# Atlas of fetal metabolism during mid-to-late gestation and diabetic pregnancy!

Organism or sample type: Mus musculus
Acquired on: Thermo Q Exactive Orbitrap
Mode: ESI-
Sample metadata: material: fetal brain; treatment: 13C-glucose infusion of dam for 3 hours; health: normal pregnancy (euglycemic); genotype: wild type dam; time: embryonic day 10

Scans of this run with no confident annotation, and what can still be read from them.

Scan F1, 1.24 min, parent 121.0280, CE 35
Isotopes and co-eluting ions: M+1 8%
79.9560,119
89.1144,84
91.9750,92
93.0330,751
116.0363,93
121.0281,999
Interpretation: Losses from the precursor: CO to 93.0330.

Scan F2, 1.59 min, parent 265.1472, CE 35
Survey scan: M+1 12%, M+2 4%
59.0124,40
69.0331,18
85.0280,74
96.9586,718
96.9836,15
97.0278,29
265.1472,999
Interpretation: Best ion formula, uncertain: C12H25O4S-. This scan alone may not settle the call.

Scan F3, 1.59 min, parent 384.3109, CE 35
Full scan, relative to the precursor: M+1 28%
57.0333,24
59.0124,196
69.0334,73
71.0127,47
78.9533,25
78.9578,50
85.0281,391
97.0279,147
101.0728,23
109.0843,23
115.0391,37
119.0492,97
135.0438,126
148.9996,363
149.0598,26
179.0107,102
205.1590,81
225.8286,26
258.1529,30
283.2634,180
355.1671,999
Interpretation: Best ion formula, uncertain: C22H42NO4-. This scan alone may not settle the call. Some main peaks are unassigned, so the spectrum may be mixed.

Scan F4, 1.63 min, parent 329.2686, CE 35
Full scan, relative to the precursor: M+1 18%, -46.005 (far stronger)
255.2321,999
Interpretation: Best ion formula, uncertain: C19H37O4-. Confidence 0.81.
Peaks:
- 255.2321: C16H31O2-

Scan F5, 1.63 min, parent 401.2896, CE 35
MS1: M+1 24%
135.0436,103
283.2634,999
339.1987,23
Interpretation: Best ion formula, uncertain: C22H41O6-. Confidence 0.76.
Peaks:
- 283.2634: C18H35O2-

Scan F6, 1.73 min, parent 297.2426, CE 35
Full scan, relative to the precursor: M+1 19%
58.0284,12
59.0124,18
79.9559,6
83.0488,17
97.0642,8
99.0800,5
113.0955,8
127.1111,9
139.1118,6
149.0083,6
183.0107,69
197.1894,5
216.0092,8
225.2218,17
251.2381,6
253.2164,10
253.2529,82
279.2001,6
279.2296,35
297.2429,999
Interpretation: Best ion formula, uncertain: C18H33O3-.

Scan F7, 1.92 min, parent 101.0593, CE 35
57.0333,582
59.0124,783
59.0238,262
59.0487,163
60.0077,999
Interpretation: Losses from the precursor: C2H2O to 59.0487, C3H6 to 59.0124.

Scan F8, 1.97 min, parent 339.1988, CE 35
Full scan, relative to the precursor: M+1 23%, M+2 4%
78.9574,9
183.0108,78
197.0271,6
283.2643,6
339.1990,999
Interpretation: Best ion formula, uncertain: C19H31O3S-.

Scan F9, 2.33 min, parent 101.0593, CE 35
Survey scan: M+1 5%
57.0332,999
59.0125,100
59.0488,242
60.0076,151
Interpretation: Losses from the precursor: C2H2O to 59.0488, C3H6 to 59.0125.

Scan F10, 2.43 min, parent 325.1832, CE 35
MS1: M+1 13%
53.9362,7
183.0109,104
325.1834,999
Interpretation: Ion formula C18H29O3S-; adduct and structure open. This scan alone may not settle the call.

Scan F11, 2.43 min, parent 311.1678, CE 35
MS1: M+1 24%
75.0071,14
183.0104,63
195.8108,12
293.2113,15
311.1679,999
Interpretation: Ion formula C17H27O3S-; adduct and structure open. This scan alone may not settle the call.

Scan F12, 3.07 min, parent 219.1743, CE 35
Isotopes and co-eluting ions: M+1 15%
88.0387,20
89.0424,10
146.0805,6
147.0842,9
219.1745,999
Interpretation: Best ion formula, uncertain: C15H23O-. This spectrum alone may not be enough to confirm it.

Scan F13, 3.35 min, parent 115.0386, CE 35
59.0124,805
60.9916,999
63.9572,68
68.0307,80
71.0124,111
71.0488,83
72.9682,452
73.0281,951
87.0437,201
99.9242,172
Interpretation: Losses from the precursor: C2H2O to 73.0281. The spectrum may be mixed.

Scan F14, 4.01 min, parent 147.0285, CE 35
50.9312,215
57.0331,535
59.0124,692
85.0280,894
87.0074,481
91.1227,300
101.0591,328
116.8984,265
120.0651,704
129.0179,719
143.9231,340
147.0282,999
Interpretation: Losses from the precursor: H2O to 129.0179, C2H4O2 to 87.0074. The spectrum may be mixed.

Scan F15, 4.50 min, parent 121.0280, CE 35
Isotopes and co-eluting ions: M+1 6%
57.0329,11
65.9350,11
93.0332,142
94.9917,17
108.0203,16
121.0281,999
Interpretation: Losses from the precursor: CO to 93.0332. Fragments with one fitting formula: 108.0203 C4H2N3O-.

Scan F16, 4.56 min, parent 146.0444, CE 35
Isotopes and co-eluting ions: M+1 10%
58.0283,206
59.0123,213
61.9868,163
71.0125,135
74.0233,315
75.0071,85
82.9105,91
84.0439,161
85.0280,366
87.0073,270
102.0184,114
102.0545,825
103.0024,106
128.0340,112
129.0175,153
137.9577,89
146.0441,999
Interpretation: Losses from the precursor: NH3 to 129.0175, H2O to 128.0340, CO2 to 102.0545, C2H5NO2 to 71.0125.

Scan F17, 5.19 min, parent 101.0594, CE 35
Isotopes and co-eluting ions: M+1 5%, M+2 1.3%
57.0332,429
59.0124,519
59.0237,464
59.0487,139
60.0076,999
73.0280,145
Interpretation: Losses from the precursor: C2H4 to 73.0280, C2H2O to 59.0487, C3H6 to 59.0124.

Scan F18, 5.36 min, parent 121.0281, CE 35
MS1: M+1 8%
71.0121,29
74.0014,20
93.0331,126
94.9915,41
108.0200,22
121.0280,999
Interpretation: Losses from the precursor: CO to 93.0331. Fragments with one fitting formula: 108.0200 C4H2N3O-.

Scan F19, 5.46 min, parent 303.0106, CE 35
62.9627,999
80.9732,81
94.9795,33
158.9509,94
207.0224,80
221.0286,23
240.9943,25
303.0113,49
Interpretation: Reads as inorganic or metal-containing ion. Confidence 0.80.
